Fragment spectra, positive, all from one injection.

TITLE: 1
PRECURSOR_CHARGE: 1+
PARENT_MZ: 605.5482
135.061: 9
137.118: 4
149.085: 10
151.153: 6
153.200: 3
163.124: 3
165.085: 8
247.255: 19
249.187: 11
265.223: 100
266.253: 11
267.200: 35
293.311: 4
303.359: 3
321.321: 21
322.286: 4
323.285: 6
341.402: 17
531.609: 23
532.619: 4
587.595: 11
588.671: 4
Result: The ion is C39H73O4+. This scan alone may not settle the call. Retention time: 5324 s.

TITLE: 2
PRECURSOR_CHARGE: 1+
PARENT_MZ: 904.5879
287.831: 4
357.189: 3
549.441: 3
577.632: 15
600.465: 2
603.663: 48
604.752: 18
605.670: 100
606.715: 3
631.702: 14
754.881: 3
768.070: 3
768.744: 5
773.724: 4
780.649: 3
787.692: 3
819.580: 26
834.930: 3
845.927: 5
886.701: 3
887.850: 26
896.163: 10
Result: Best ion formula, uncertain: C47H87NO13P+. Some main peaks are unassigned, so the spectrum may be mixed. Retention time: 5358 s.

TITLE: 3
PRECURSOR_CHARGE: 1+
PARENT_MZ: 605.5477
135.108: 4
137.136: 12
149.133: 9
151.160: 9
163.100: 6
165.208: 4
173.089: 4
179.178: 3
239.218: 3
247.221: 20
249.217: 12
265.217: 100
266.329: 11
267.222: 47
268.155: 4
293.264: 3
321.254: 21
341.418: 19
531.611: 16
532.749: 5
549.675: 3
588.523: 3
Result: Best ion formula, uncertain: C39H73O4+. Retention time: 5388 s.

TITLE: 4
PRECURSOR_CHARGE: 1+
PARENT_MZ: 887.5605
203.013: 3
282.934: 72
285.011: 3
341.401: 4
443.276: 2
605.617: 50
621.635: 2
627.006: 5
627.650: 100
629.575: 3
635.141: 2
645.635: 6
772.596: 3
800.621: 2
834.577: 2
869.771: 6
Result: Best ion formula, uncertain: C47H84O13P+. This scan alone may not settle the call. Retention time: 5361 s.

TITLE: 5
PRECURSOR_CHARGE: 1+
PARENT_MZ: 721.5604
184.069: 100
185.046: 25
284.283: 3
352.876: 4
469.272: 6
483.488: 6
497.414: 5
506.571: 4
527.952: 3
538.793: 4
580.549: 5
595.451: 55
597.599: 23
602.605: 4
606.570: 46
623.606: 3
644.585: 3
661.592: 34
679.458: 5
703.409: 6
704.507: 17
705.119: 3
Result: Best ion formula, uncertain: C42H78N2O5P+. Retention time: 5271 s.

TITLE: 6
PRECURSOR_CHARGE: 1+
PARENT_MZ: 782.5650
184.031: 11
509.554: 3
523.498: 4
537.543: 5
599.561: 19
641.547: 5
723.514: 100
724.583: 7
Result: Best ion formula, uncertain: C44H81NO8P+. This scan alone may not settle the call. Retention time: 5340 s.

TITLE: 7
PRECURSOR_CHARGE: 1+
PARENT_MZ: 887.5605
282.976: 63
283.955: 2
343.337: 3
443.160: 3
601.604: 3
603.527: 3
605.628: 32
606.780: 3
625.695: 2
627.571: 100 = C42H75O3+
628.480: 3
631.666: 2
645.625: 4
770.775: 3
802.552: 2
827.643: 4
869.719: 4
870.557: 2
Result: Tentatively the lipid PI 38:4 (C47H83O13P, [M+H]+). This scan alone may not settle the call. (p = 0.67). Retention time: 5295 s.

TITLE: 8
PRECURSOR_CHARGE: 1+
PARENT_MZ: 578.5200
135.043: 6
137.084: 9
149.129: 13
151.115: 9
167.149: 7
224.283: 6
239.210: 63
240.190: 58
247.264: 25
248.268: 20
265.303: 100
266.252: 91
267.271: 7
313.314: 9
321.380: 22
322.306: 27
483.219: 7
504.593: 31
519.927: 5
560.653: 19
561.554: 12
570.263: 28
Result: Best ion formula, uncertain: C37H69O4+. What was isolated is the M+1 isotope of that ion. Retention time: 5337 s.

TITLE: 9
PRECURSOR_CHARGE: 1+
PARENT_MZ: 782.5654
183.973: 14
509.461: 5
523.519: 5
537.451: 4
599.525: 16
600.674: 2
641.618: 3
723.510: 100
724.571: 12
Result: Best ion formula, uncertain: C44H81NO8P+. Some main peaks are unassigned, so the spectrum may be mixed. Retention time: 5401 s.

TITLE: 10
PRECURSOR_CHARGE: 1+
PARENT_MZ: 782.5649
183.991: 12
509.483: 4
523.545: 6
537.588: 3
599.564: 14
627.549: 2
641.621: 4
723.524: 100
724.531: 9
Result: Best ion formula, uncertain: C44H81NO8P+. Retention time: 5274 s.

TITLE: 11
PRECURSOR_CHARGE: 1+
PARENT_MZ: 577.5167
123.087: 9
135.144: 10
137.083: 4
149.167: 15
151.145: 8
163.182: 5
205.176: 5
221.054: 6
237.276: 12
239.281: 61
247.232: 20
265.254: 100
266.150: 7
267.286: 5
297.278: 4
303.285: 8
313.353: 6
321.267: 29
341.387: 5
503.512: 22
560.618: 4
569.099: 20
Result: The ion is C37H69O4+. This scan alone may not settle the call. Retention time: 5390 s.

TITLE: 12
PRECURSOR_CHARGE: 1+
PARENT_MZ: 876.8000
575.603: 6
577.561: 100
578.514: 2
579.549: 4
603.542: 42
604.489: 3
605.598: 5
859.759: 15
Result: Best ion formula, uncertain: C55H106NO6+. Retention time: 5320 s.

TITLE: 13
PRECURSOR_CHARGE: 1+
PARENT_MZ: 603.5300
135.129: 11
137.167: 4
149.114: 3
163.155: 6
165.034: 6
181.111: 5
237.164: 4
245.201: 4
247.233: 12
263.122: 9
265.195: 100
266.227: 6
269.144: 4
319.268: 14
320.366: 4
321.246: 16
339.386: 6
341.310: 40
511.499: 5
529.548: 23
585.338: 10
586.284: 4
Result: The ion is C39H71O4+. This scan alone may not settle the call. Retention time: 5346 s.

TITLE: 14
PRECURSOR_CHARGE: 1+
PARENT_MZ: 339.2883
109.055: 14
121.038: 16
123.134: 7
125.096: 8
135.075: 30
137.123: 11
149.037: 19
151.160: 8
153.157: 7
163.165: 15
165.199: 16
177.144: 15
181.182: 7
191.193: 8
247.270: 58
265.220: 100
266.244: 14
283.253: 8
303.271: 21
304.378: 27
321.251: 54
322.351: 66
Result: Best ion formula, uncertain: C21H39O3+. This scan alone may not settle the call. Some main peaks are unassigned, so the spectrum may be mixed. Retention time: 5288 s.

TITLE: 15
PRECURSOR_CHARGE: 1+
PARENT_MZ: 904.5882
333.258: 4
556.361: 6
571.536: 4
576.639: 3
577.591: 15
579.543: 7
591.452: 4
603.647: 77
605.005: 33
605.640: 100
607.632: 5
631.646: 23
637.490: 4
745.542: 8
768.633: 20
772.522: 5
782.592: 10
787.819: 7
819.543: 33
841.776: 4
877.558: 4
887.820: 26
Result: Best ion formula, uncertain: C47H87NO13P+. Retention time: 5293 s.

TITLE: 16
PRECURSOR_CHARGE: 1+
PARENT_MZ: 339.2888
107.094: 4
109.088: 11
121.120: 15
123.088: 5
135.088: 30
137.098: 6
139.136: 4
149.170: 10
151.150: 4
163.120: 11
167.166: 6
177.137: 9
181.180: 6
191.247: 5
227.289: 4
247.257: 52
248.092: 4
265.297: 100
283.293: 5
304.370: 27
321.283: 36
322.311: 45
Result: Best ion formula, uncertain: C21H39O3+. This scan alone may not settle the call. Some main peaks are unassigned, so the spectrum may be mixed. Retention time: 5352 s.

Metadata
Source: Homo sapiens
Instrument: LTQ Orbitrap Velos
Preparation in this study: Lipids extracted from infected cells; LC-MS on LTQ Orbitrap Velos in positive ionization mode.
Dose: MOI 5
Treatment: icSARS-CoV infection
Material: cells
Strain: 2B4
Time: 60 h post-infection
Method: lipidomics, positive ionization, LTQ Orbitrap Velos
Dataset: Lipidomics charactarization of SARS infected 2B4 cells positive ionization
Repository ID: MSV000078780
